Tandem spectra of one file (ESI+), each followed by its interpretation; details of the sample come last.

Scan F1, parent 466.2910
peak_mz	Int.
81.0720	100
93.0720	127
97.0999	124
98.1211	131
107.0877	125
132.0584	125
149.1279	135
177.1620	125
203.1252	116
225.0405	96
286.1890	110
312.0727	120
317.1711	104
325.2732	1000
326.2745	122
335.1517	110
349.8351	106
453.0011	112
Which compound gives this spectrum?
Tentative composition C22H45NO7P+. Elutes at 6.5 min.

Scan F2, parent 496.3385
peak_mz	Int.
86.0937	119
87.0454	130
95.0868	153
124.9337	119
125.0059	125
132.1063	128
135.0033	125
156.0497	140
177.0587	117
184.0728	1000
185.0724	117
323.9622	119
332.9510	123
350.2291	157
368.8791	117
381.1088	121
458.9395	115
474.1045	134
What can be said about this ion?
Tentative composition C24H51NO7P+. Elutes at 6.7 min.

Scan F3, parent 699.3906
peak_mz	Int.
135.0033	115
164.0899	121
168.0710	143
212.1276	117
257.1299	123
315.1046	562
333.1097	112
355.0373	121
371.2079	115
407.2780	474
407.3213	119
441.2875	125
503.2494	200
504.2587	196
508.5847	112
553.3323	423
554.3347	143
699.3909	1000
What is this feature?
Composition C34H60NaO13+; not identified further. This scan alone may not settle the call. Elutes at 7.3 min.

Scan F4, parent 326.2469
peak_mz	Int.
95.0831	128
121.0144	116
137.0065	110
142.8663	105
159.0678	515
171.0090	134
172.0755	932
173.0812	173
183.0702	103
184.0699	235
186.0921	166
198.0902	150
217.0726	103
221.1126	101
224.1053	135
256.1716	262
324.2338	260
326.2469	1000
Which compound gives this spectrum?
Composition C22H32NO+; not identified further. Elutes at 7.3 min.

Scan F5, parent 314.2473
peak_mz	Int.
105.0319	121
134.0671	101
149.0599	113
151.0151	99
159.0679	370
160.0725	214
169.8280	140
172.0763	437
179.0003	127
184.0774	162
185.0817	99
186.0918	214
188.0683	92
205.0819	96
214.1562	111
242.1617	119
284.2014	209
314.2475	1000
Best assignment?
Tentative composition C21H32NO+. Elutes at 7.3 min.

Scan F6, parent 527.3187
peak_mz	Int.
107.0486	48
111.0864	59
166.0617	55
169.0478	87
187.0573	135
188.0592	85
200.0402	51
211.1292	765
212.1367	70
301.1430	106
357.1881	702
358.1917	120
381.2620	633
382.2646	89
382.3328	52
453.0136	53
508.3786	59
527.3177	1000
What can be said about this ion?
Composition C26H48NaO9+; not identified further. Class: Fatty Acyls. Estimated probability 1.00. Elutes at 7.4 min.
Annotated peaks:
- 107.0486: C7H7O+
- 169.0478: C6H10NaO4+
- 187.0573: C6H12NaO5+
- 357.1881: C16H30NaO7+
- 381.2620: C20H38NaO5+
- 527.3177: precursor

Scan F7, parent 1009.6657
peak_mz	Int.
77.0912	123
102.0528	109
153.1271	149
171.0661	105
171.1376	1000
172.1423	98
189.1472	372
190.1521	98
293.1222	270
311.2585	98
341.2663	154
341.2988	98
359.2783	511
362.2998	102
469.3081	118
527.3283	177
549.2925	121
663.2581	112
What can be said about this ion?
[2M+H]+ of C26H48O9; a weak lead is Rha-C10-C10, CCCCCCCC(CC(=O)O)OC(=O)CC(CCCCCCC)OC1OC(C)C(O)C(O)C1O or something close to it. This ion alone may not settle the call. Estimated probability 0.62. Elutes at 7.5 min.
Annotated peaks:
- 153.1271: C10H17O+
- 171.0661: C8H11O4+
- 171.1376: C10H19O2+
- 293.1222: C12H21O8+
- 311.2585: C19H35O3+
- 359.2783: C20H39O5+

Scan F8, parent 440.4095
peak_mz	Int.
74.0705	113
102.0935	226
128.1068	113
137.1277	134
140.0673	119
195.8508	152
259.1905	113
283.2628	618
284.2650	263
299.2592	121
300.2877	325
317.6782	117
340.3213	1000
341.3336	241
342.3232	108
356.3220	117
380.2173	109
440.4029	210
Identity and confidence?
Tentative composition C27H54NO3+. Elutes at 7.7 min.

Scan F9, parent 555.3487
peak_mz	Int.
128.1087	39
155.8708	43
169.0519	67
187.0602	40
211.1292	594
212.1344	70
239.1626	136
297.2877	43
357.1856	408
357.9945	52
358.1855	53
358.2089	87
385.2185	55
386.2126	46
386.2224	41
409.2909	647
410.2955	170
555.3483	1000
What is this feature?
Composition C28H52NaO9+; not identified further. Elutes at 8.2 min.

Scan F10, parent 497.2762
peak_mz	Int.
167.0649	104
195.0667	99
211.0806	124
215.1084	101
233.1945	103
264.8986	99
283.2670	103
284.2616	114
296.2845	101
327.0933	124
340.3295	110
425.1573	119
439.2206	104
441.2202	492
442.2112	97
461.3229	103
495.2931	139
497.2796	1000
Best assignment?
Tentative composition C28H43NaO4P+. This ion alone may not settle the call. Elutes at 8.5 min.

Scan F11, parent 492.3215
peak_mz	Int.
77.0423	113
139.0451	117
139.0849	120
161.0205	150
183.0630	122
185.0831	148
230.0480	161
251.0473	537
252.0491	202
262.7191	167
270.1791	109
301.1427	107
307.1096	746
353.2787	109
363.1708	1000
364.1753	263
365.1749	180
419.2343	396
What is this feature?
Tentative composition C28H47NO4P+. This ion alone may not settle the call. Elutes at 8.5 min.

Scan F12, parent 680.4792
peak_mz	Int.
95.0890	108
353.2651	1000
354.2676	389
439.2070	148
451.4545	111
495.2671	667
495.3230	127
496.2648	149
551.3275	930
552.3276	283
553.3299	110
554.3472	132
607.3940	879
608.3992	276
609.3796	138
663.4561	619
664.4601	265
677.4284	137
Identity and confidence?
Tentative composition C42H67NO4P+. Elutes at 8.5 min.

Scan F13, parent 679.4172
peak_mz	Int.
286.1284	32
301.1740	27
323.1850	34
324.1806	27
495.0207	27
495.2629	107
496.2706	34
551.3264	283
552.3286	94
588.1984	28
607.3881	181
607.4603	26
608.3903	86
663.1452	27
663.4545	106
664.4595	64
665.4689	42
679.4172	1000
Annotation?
Tentative composition C39H60NaO8+. This ion alone may not settle the call. Elutes at 8.6 min.

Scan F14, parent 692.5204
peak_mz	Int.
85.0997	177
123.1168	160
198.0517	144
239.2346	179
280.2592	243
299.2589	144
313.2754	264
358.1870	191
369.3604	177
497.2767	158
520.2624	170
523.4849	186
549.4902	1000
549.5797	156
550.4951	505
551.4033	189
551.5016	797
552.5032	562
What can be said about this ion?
Tentative composition C37H75NO8P+. Elutes at 8.6 min.

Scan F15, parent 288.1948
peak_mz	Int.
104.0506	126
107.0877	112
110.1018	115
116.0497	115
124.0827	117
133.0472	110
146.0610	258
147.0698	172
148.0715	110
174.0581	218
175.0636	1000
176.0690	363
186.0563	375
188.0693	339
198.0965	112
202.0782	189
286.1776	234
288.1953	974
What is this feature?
Tentative composition C18H26NO2+. Elutes at 8.7 min.

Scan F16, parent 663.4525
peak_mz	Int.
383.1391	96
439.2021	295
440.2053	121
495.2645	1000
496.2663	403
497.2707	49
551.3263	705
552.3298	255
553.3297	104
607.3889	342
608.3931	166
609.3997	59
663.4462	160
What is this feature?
[M+H]+ of C42H63O4P, probably Tris(2,4-di-tert-butylphenyl)phosphate, CC(C)(C)c1ccc(OP(=O)(Oc2ccc(C(C)(C)C)cc2C(C)(C)C)Oc2ccc(C(C)(C)C)cc2C(C)(C)C)c(C(C)(C)C)c1. Elutes at 9.0 min.

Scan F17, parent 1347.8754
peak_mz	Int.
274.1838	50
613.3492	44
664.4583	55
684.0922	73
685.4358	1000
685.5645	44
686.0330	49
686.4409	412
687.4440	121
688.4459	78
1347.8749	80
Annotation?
Composition C84H126NaO8P2+; not identified further. This ion alone may not settle the call. Much of the strong signal is not assigned to this ion. Elutes at 9.0 min.

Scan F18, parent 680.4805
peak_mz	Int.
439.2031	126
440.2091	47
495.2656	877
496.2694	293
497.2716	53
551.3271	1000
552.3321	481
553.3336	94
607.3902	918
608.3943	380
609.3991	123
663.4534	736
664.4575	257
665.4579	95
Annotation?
Likely Tris(2,4-di-tert-butylphenyl)phosphate, CC(C)(C)c1ccc(OP(=O)(Oc2ccc(C(C)(C)C)cc2C(C)(C)C)Oc2ccc(C(C)(C)C)cc2C(C)(C)C)c(C(C)(C)C)c1 or a close isomer (C42H63O4P, [M+NH4]+). Class: Organic phosphoric acids and derivatives. Estimated probability 0.86. Elutes at 9.4 min.
Chance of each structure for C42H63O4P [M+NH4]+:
- Tris(2,4-di-tert-butylphenyl)phosphate, CC(C)(C)c1ccc(OP(=O)(Oc2ccc(C(C)(C)C)cc2C(C)(C)C)Oc2ccc(C(C)(C)C)cc2C(C)(C)C)c(C(C)(C)C)c1 0.40
- none of these 0.60
Annotated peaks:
- 439.2031: C26H32O4P+
- 495.2656: C30H40O4P+
- 551.3271: C34H48O4P+
- 607.3902: C38H56O4P+
- 663.4534: C42H64O4P+

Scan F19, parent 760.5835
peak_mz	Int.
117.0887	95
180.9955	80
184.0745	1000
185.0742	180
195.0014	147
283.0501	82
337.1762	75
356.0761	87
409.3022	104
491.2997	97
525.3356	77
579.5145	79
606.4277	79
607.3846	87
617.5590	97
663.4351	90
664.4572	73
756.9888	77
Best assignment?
Composition C42H83NO8P+; not identified further. Elutes at 9.4 min.

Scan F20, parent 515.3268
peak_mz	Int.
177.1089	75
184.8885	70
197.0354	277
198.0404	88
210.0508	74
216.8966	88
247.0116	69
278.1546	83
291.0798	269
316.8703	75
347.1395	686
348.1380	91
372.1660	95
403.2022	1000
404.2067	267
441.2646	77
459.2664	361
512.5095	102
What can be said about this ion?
Likely formula C31H47O4P ([M+H]+, ion C31H48O4P+). This scan alone may not settle the call. Estimated probability 0.79. Elutes at 9.6 min.
Chance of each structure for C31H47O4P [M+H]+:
- CC(=O)CP(=O)(Oc1ccc(C(C)(C)C)cc1C(C)(C)C)Oc1ccc(C(C)(C)C)cc1C(C)(C)C (in silico) 0.05
- CC(C)(C)c1cc2c(c(C(C)(C)C)c1)OP(=O)(O)Oc1c(cc(C(C)(C)C)cc1C(C)(C)C)CCC2 0.05
- none of these 0.90
Annotated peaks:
- 197.0354: C9H10O3P+
- 403.2022: C23H32O4P+
- 459.2664: C27H40O4P+

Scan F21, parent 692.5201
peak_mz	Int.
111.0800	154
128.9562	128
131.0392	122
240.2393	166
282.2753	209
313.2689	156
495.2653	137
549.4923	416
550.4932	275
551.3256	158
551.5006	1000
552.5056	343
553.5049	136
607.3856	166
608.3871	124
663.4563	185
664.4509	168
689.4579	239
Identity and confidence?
Tentative composition C37H75NO8P+. Elutes at 9.6 min.

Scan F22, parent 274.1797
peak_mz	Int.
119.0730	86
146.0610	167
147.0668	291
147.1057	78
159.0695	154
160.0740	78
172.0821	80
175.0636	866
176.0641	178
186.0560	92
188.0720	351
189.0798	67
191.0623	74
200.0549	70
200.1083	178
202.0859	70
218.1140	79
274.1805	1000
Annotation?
Likely formula C17H23NO2 ([M+H]+, ion C17H24NO2+). Elutes at 9.9 min.

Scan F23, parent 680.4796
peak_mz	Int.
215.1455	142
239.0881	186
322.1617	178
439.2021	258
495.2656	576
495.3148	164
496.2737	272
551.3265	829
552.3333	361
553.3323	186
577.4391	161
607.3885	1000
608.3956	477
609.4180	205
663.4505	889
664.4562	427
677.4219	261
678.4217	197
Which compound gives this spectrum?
Tentative composition C42H67NO4P+. Elutes at 10.1 min.

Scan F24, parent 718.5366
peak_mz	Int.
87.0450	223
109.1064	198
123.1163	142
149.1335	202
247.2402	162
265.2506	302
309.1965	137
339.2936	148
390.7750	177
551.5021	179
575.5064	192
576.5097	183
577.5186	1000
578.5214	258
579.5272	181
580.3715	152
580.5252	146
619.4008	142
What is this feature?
Likely formula C39H76NO8P ([M+H]+, ion C39H77NO8P+). Elutes at 10.2 min.

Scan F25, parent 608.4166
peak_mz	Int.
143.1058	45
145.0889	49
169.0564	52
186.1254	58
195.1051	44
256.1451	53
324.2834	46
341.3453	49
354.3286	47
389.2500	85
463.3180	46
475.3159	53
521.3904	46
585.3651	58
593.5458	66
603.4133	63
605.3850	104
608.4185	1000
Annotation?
Tentative composition C36H60NNaO3P+. This ion alone may not settle the call. Elutes at 11.9 min.

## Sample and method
Source: Pseudomonas aeruginosa
MS platform: maXis
Material: bacterial culture
Project: Microbial Demo Data ASM 2017
Repository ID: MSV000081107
